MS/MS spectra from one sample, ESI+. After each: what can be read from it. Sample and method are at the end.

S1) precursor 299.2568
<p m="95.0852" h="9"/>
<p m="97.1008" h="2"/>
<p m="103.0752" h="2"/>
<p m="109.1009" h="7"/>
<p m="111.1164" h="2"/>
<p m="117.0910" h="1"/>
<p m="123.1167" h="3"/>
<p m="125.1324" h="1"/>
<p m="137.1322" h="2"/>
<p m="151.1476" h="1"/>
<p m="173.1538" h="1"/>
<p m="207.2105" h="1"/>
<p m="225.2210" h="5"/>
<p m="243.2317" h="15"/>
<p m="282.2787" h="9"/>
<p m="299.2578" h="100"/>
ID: A weak lead: MG 15:0, C18H36O4, [M+H-H2O]+. Eluted at 1367 s.
Peak formulas, by exact mass: 95.0852 C7H11+; 97.1008 C7H13+; 103.0752 C5H11O2+; 109.1009 C8H13+; 111.1164 C8H15+; 117.0910 C6H13O2+; 123.1167 C9H15+; 125.1324 C9H17+; 137.1322 C10H17+; 151.1476 C11H19+; 173.1538 C10H21O2+; 207.2105 C15H27+ (loss of C3H8O3); 225.2210 C15H29O+ (loss of C3H6O2); 243.2317 C15H31O2+ (loss of C3H4O); 299.2578 precursor

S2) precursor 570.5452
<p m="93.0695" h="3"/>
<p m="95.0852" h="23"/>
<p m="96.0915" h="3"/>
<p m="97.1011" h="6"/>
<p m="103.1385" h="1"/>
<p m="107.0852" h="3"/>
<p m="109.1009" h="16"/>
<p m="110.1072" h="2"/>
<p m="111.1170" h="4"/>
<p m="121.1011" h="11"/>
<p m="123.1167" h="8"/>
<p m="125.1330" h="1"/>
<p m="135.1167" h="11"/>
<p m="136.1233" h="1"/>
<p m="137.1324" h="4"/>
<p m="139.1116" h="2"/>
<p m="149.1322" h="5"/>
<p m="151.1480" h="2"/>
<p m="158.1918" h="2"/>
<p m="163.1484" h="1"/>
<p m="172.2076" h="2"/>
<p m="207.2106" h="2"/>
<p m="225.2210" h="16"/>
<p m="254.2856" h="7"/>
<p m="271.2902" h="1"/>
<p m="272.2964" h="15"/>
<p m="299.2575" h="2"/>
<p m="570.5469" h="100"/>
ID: Fragments with one fitting formula: 163.1484 C12H19+, 151.1480 C11H19+, 149.1322 C11H17+, 139.1116 C9H15O+, 137.1324 C10H17+, 135.1167 C10H15+, 123.1167 C9H15+, 121.1011 C9H13+, 111.1170 C8H15+, 109.1009 C8H13+, 107.0852 C8H11+, 97.1011 C7H13+, 95.0852 C7H11+, 93.0695 C7H9+. Ranked ion formulas (unconfirmed): C35H72NO4+ (78% of fragment height). Eluted at 1368 s.

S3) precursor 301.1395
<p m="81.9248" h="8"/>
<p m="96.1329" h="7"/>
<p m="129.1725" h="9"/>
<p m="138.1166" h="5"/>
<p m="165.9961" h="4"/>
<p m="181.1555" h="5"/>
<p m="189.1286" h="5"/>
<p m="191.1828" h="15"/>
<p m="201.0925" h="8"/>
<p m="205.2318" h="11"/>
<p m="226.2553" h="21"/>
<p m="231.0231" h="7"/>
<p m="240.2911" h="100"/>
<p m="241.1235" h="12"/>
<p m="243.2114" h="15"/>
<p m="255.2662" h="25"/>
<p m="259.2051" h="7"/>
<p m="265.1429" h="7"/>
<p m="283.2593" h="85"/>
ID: Best ion formula, uncertain: C16H22NaO4+. This ion alone may not settle the call. Eluted at 1369 s.

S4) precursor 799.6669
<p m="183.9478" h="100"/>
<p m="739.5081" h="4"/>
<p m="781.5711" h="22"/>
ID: The ion is C46H92N2O6P+. A better scan would help confirm this. Some main peaks are unassigned, so the spectrum may be mixed. Eluted at 1371 s.

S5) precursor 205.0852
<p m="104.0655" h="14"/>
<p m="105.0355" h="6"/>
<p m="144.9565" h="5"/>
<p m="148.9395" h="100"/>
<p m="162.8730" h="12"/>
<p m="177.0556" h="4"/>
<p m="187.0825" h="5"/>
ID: Best ion formula, uncertain: C12H13O3+. A better scan would help confirm this. Some main peaks are unassigned, so the spectrum may be mixed. Eluted at 1371 s.

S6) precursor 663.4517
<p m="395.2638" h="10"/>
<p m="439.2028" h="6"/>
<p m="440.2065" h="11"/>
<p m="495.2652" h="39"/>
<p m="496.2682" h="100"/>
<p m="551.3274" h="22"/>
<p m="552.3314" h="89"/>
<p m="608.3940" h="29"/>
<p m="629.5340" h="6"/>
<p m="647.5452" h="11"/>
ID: Tentatively Tris(2,4-di-tert-butylphenyl)phosphate, CC(C)(C)c1ccc(OP(=O)(Oc2ccc(C(C)(C)C)cc2C(C)(C)C)Oc2ccc(C(C)(C)C)cc2C(C)(C)C)c(C(C)(C)C)c1 (C42H63O4P, [M+H]+). Eluted at 1372 s.

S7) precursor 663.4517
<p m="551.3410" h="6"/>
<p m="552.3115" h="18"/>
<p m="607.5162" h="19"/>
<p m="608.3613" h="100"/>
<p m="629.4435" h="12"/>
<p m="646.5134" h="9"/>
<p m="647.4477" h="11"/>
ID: The ion is C42H64O4P+. A better scan would help confirm this. Some main peaks are unassigned, so the spectrum may be mixed. Eluted at 1373 s.

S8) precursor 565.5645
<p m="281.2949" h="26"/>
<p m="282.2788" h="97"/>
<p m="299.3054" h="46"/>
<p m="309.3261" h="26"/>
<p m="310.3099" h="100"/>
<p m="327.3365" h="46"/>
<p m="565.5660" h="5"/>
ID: [M+H]+ of C36H72N2O2; probably N-[2-(hexadecanoylamino)ethyl]octadecanamide, CCCCCCCCCCCCCCCCCC(=O)NCCNC(=O)CCCCCCCCCCCCCCC or a near isomer. Likely class: Fatty Acyls. Eluted at 1375 s.
Possible structures for C36H72N2O2 [M+H]+ (probability): 0.73 N-[2-(hexadecanoylamino)ethyl]octadecanamide, CCCCCCCCCCCCCCCCCC(=O)NCCNC(=O)CCCCCCCCCCCCCCC; 0.27 something else
Peak formulas, by exact mass: 281.2949 C18H37N2+; 282.2788 C18H36NO+; 299.3054 C18H39N2O+; 309.3261 C20H41N2+; 310.3099 C20H40NO+; 327.3365 C20H43N2O+; 565.5660 precursor

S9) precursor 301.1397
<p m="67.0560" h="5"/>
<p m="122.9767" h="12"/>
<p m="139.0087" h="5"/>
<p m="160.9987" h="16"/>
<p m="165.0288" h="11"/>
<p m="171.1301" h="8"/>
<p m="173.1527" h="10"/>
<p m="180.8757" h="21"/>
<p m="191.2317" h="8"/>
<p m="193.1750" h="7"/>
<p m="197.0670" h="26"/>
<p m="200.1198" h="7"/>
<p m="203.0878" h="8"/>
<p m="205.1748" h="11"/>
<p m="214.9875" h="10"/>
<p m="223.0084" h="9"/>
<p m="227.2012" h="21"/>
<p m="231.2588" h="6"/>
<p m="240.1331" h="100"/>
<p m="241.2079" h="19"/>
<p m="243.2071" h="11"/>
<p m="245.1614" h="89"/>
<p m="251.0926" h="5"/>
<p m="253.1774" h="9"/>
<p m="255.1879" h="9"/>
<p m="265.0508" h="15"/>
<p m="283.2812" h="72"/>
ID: The ion is C16H22NaO4+. This ion alone may not settle the call. Eluted at 1378 s.

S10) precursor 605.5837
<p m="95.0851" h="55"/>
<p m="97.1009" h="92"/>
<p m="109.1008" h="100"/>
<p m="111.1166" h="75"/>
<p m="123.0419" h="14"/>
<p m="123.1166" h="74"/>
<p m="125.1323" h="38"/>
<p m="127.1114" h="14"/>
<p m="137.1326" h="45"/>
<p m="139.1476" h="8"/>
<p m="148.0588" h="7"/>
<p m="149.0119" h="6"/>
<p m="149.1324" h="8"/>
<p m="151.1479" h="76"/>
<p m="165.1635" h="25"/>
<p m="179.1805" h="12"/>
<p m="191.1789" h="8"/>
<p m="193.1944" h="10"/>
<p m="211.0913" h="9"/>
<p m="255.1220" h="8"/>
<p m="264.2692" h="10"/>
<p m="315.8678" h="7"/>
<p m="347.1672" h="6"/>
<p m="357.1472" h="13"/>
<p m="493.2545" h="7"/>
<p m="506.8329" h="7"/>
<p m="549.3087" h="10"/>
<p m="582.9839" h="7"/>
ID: Ranked ion formulas (unconfirmed): C40H77O3+ (78% of fragment height). If right, neutral C40H76O3, [M+H]+. Under C40H77O3+: main product ions: 193.1944 C14H25+, 191.1789 C14H23+, 165.1635 C12H21+, 151.1479 C11H19+, 149.1324 C11H17+, 139.1476 C10H19+, 137.1326 C10H17+, 127.1114 C8H15O+, 125.1323 C9H17+, 123.1166 C9H15+, 111.1166 C8H15+, 109.1008 C8H13+, 97.1009 C7H13+, 95.0851 C7H11+. Eluted at 1379 s.

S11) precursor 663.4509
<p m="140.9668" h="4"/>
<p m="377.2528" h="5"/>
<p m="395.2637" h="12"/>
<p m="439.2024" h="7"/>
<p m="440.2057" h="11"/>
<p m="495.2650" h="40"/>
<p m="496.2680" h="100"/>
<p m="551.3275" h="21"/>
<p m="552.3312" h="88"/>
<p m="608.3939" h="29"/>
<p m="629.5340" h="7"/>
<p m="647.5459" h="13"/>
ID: Tentatively Tris(2,4-di-tert-butylphenyl)phosphate, CC(C)(C)c1ccc(OP(=O)(Oc2ccc(C(C)(C)C)cc2C(C)(C)C)Oc2ccc(C(C)(C)C)cc2C(C)(C)C)c(C(C)(C)C)c1 (C42H63O4P, [M+H]+). Eluted at 1383 s.

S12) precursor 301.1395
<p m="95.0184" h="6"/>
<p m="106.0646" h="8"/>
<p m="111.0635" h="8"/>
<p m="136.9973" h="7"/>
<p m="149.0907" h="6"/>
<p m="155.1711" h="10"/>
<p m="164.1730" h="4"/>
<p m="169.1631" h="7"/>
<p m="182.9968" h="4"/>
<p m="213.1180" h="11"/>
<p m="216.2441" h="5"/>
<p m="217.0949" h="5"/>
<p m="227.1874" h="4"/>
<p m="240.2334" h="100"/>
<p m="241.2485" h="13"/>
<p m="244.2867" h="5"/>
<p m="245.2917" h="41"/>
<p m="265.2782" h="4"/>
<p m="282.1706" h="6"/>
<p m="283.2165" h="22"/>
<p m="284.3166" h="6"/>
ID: Best ion formula, uncertain: C16H22NaO4+. This ion alone may not settle the call. Eluted at 1389 s.

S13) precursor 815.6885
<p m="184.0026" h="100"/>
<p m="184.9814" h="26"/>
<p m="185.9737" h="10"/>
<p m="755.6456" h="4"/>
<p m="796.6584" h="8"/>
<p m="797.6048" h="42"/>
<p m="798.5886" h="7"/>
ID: Best ion formula, uncertain: C47H94N2O6P+. What was isolated is the M+2 isotope of that ion. Eluted at 1400 s.

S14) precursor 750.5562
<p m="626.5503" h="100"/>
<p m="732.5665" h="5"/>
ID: Ranked ion formulas (unconfirmed): C47H77NO4P+ (51% of fragment height). Eluted at 1404 s.

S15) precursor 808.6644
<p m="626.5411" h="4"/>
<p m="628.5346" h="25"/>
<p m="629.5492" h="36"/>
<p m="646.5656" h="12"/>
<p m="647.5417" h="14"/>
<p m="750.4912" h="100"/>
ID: The ion is C48H90NO8+. A better scan would help confirm this. Some main peaks are unassigned, so the spectrum may be mixed. Eluted at 1404 s.

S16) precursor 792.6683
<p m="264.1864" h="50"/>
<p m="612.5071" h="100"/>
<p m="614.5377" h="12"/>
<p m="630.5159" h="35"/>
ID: The ion is C48H90NO7+. A better scan would help confirm this. Some main peaks are unassigned, so the spectrum may be mixed. Eluted at 1406 s.

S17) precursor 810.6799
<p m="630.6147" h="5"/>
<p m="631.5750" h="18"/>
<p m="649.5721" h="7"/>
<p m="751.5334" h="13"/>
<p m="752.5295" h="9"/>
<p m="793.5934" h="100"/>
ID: Best ion formula, uncertain: C48H92NO8+. Some main peaks are unassigned, so the spectrum may be mixed. Eluted at 1407 s.

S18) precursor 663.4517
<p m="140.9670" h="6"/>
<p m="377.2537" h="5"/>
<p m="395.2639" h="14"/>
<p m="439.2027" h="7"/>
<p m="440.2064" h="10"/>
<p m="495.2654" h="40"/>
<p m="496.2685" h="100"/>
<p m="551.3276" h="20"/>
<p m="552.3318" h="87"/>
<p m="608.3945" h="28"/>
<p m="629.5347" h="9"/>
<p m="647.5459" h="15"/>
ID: Tentatively Tris(2,4-di-tert-butylphenyl)phosphate, CC(C)(C)c1ccc(OP(=O)(Oc2ccc(C(C)(C)C)cc2C(C)(C)C)Oc2ccc(C(C)(C)C)cc2C(C)(C)C)c(C(C)(C)C)c1 (C42H63O4P, [M+H]+). Eluted at 1409 s.

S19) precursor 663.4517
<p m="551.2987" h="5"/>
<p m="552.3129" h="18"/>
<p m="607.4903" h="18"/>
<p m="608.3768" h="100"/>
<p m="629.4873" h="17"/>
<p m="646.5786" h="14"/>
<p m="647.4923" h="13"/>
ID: The ion is C42H64O4P+. A better scan would help confirm this. Some main peaks are unassigned, so the spectrum may be mixed. Eluted at 1410 s.

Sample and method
Mass spectrometer: LTQ Velos ETD
Method: lipidomics LC-MS/MS positive mode
Run type: pooled QC
Data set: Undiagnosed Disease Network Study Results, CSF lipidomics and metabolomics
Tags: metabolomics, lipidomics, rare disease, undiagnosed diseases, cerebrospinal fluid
